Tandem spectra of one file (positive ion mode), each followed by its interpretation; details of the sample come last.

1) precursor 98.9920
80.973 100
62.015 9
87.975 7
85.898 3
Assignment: Reads as inorganic or metal-containing ion. Estimated probability 0.65. tR 310 s.

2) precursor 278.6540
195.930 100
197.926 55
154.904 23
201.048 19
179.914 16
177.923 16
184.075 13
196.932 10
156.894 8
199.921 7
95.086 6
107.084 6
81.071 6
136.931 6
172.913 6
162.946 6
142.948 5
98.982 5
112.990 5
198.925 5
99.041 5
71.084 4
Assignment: Reads as inorganic or metal-containing ion. Estimated probability 0.65. tR 398 s.

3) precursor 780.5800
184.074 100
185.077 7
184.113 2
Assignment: Tentative composition C43H84NNaO7P+. Another ion of the same compound would help confirm this. Estimated probability 0.82. tR 542 s.

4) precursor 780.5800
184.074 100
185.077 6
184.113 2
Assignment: Tentative composition C43H84NNaO7P+. Another ion of the same compound would help confirm this. Estimated probability 0.81. tR 590 s.

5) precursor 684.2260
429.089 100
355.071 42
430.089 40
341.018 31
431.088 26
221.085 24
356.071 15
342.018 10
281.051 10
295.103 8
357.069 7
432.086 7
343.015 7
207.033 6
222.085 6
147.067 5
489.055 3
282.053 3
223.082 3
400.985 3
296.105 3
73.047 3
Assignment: Reads as siloxane background ion. Estimated probability 0.95. tR 620 s.

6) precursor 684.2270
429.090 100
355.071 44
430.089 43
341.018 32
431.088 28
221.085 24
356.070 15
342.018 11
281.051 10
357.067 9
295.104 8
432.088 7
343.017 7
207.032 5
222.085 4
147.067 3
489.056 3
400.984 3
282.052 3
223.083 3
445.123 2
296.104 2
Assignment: Reads as siloxane background ion. Estimated probability 0.95. tR 682 s.

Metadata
Sample origin: Camellia sinensis
Material: green tea
Project: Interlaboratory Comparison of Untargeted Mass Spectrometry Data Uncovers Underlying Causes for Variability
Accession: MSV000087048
